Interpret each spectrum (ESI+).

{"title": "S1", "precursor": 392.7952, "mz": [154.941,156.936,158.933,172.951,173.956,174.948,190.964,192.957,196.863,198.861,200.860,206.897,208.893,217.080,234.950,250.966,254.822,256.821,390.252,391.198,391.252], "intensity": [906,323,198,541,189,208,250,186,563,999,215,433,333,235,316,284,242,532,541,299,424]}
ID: Likely inorganic or metal-containing ion. Retention 0.3 min.

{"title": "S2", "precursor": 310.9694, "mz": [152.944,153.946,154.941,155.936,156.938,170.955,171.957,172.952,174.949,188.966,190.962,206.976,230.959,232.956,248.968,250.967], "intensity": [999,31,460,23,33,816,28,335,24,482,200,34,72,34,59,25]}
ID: Likely inorganic or metal-containing ion. Retention 0.3 min.

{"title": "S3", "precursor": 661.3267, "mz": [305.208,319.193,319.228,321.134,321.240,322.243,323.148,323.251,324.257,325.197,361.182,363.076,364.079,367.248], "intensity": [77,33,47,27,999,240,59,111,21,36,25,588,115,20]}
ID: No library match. Formula candidates: C33H49N4O8S+, score 0.09. Retention 2.9 min.

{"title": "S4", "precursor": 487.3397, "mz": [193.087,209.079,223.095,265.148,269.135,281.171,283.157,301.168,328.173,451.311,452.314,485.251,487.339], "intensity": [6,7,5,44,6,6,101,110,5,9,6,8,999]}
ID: Ion formula probably C28H48NaO5+. This ion alone may not settle the call. Retention 3.0 min.

{"title": "S5", "precursor": 359.2939, "mz": [147.116,149.096,149.132,151.113,159.118,161.133,163.111,163.148,164.146,167.106,175.145,177.127,177.165,181.121,189.163,195.138,203.143,209.154,235.172,249.186,263.199,359.293], "intensity": [248,137,999,112,197,218,119,666,119,131,233,159,226,210,396,263,142,121,244,212,149,408], "label": ["C11H15+","C10H13O+","C11H17+","","","","C11H15O+","C12H19+","","C10H15O2+","","C12H17O+","","C11H17O2+","C14H21+","C12H19O2+","C14H19O+","C13H21O2+","","","","C24H39O2+ precursor"]}
ID: Tentatively Lithocholic acid, CC(CCC(=O)O)C1CCC2C3CCC4CC(O)CCC4(C)C3CCC12C or a related isomer (C24H40O3, [M+H-H2O]+). Class: Steroids and steroid derivatives. Retention 3.1 min.

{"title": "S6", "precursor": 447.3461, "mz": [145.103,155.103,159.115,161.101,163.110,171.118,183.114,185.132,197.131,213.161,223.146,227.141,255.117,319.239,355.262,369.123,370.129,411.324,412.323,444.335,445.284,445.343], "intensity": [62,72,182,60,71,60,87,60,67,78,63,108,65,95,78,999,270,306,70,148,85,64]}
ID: Ion formula probably C28H47O4+. This scan alone may not settle the call. Much of the strong signal is not assigned to this ion. Retention 3.1 min.

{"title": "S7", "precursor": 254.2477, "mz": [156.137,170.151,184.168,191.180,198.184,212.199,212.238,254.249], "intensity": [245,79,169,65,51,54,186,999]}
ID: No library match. No confident formula. Precursor loses C2H2O to 212.238, C4H8 to 198.184. Retention 3.3 min.

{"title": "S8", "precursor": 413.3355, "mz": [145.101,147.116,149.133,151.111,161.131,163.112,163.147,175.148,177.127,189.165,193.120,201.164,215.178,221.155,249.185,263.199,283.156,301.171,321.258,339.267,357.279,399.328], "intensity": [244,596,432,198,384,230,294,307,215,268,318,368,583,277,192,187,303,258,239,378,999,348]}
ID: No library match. No confident formula. Small ions: 163.147 C12H19+, 163.112 C11H15O+, 151.111 C10H15O+, 147.116 C11H15+, 145.101 C11H13+. Retention 3.7 min.

{"title": "S9", "precursor": 381.2598, "mz": [183.100,191.071,209.078,340.196,381.259], "intensity": [101,40,59,46,999], "label": ["C8H16NaO3+","","C9H14NaO4+","","C20H38NaO5+ precursor"]}
ID: Ion formula probably C20H38NaO5+. This scan alone may not settle the call. Retention 4.1 min.

{"title": "S10", "precursor": 323.2946, "mz": [147.116,149.132,151.112,151.147,153.126,161.133,163.149,165.127,167.143,175.147,177.163,179.143,179.181,189.163,193.160,203.181,205.196,219.209,221.225,245.227,246.227,263.239], "intensity": [999,293,312,175,113,598,311,297,113,410,95,146,130,348,111,146,97,96,201,558,148,268], "label": ["C11H15+","C11H17+","C10H15O+","C11H19+","C10H17O+","C12H17+","C12H19+","C11H17O+","C11H19O+","C13H19+","C13H21+","C12H19O+","","","","","","","","C18H29+ (loss of C3H10O2)","",""]}
ID: Tentatively the lipid FA 18:2 ester of isopropanol (C21H38O2, [M+H]+). Retention 4.3 min.

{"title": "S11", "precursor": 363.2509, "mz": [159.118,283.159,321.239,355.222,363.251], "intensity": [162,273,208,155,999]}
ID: Ion formula probably C20H36NaO4+. This ion alone may not settle the call. Retention 4.5 min.

{"title": "S12", "precursor": 703.5130, "mz": [355.263,363.251,363.286,364.254,364.290,365.258,365.293], "intensity": [46,999,924,219,215,32,29], "label": ["C24H35O2+","","C21H40NaO3+","","","",""]}
ID: Likely 3-[(Z)-tetradec-9-enoyl]oxyhexanoic acid, CCCCC=CCCCCCCCC(=O)OC(CCC)CC(=O)O or a close isomer (C20H36O4, [2M+Na]+). Class: Fatty Acyls. This ion alone may not settle the call. Retention 4.5 min.

{"title": "S13", "precursor": 463.3389, "mz": [155.103,163.149,181.081,183.100,197.093,235.129,237.145,263.160,321.239,322.244,323.257,407.277,461.312,463.340], "intensity": [53,65,75,78,51,56,96,74,532,158,124,117,89,999], "label": ["C7H16NaO2+","C12H19+","","C8H16NaO3+","","C12H20NaO3+","C12H22NaO3+","C14H24NaO3+","C18H34NaO3+","","C20H35O3+","C22H40NaO5+ (loss of C4H8)","","C26H48NaO5+ precursor"]}
ID: Ion formula probably C26H48NaO5+. This scan alone may not settle the call. Retention 4.5 min.

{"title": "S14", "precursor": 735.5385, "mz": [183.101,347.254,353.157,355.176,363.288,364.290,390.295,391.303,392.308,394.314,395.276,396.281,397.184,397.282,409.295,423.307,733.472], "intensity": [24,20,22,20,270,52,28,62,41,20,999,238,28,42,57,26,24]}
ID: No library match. No confident formula. Retention 4.5 min.

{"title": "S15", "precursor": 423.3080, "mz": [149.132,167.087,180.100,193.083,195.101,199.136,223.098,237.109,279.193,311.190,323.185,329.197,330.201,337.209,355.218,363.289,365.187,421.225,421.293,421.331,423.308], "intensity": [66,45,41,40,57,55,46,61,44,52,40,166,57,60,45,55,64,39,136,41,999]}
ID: Ion formula probably C23H44NaO5+. This scan alone may not settle the call. Retention 4.6 min.

{"title": "S16", "precursor": 404.3132, "mz": [147.119,153.127,163.147,178.122,185.155,237.147,251.161,263.237,404.314], "intensity": [66,64,81,78,51,147,187,54,999], "label": ["","C10H17O+","C12H19+","C11H16NO+","","C12H22NaO3+","C13H24NaO3+","C18H31O+","C23H43NNaO3+ precursor"]}
ID: Ion formula probably C23H43NNaO3+. This ion alone may not settle the call. Retention 4.6 min.

{"title": "S17", "precursor": 325.3103, "mz": [149.132,150.137,151.148,153.127,163.147,164.151,165.163,167.142,177.165,181.157,182.162,191.180,192.184,195.176,205.193,209.190,223.201,247.241,248.247,265.253,266.257,284.290], "intensity": [999,84,158,354,599,59,62,298,549,194,62,297,60,259,123,75,56,853,215,267,66,136], "label": ["C11H17+","","C11H19+","C10H17O+","C12H19+","","C12H21+","C11H19O+","","","","","","","","C14H25O+","","C18H31+ (loss of C3H10O2)","","","",""]}
ID: Likely formula C21H40O2 ([M+H]+, ion C21H41O2+). This scan alone may not settle the call. Retention 4.8 min.

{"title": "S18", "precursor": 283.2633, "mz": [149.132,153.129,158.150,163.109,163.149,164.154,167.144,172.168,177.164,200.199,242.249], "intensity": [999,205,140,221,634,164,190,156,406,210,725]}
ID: Likely formula C18H34O2 ([M+H]+, ion C18H35O2+). Much of the strong signal is not assigned to this ion. Retention 4.8 min.

{"title": "S19", "precursor": 465.3545, "mz": [149.129,153.126,163.150,170.994,175.146,183.097,189.006,198.995,207.174,209.079,223.096,237.147,253.141,267.163,323.256,324.263,375.247,391.281,393.257,462.354,463.331,465.355], "intensity": [40,63,33,38,32,70,39,38,35,60,33,49,121,101,401,83,35,40,109,50,88,999], "label": ["","C10H17O+","","","","","","","C14H23O+","C9H14NaO4+","","","C12H22NaO4+","","C18H36NaO3+","","","C22H40NaO4+ (loss of C4H10O)","","","","C26H50NaO5+ precursor"]}
ID: Ion formula probably C26H50NaO5+. This ion alone may not settle the call. Retention 4.8 min.

{"title": "S20", "precursor": 415.3416, "mz": [149.062,149.132,151.114,153.128,155.107,163.148,167.142,177.163,178.174,181.157,185.154,186.157,193.161,195.174,197.077,209.078,239.094,271.165,337.276,413.327], "intensity": [100,999,153,297,106,380,454,796,88,208,227,108,92,168,94,123,94,347,250,234], "label": ["","C11H17+","","C10H17O+","C9H15O2+","C12H19+","C11H19O+","C13H21+","","C12H21O+","C11H21O2+","","","C13H23O+","","","","","",""]}
ID: Likely formula C24H46O5 ([M+H]+, ion C24H47O5+). Retention 5.0 min.

{"title": "S21", "precursor": 337.3103, "mz": [147.116,148.119,149.133,151.111,151.146,161.132,163.147,165.127,165.162,167.143,175.148,179.144,179.180,181.158,189.163,203.179,207.174,219.211,221.227,245.227,246.231,263.236], "intensity": [875,107,542,343,137,859,369,270,144,108,476,150,164,151,240,122,117,119,159,999,153,445], "label": ["C11H15+","","C11H17+","C10H15O+","","C12H17+","C12H19+","C11H17O+","","C11H19O+","C13H19+","","","C12H21O+","","","C14H23O+","","C16H29+","","","C18H31O+ (loss of C4H10O)"]}
ID: Likely formula C22H40O2 ([M+H]+, ion C22H41O2+). Class: Fatty Acyls. Retention 5.0 min.

{"title": "S22", "precursor": 355.3208, "mz": [147.116,149.132,151.112,151.148,153.128,161.132,163.148,165.126,165.164,167.142,175.148,177.164,179.144,179.179,181.158,189.163,193.159,219.210,221.227,245.227,246.230,263.238], "intensity": [888,432,287,162,81,607,435,241,145,85,508,99,131,141,166,264,96,193,109,999,174,423], "label": ["C11H15+","C11H17+","C10H15O+","C11H19+","C10H17O+","C12H17+","C12H19+","C11H17O+","C12H21+","C11H19O+","C13H19+","C13H21+","C12H19O+","C13H23+","C12H21O+","C14H21+","","","","","",""]}
ID: Likely formula C22H42O3 ([M+H]+, ion C22H43O3+). Class: Fatty Acyls. Retention 5.0 min.

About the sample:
Instrument: maXis
Study design: Synthetic mixtures of acyl esters were made by esterification with fatty acids of different chain lengths and analysed by LC-MS/MS to create reference MS/MS spectra. These spectra support reverse metabolomics searches of public data. No biological comparison is designed.
This injection: material: synthetic acyl ester mixture with fatty acid C14:1; method: LC-MS/MS, maXis Q-ToF, positive mode; run type: standard
Title: Synthetic mixtures of acyl esters
Keywords: acyl esters, lipid
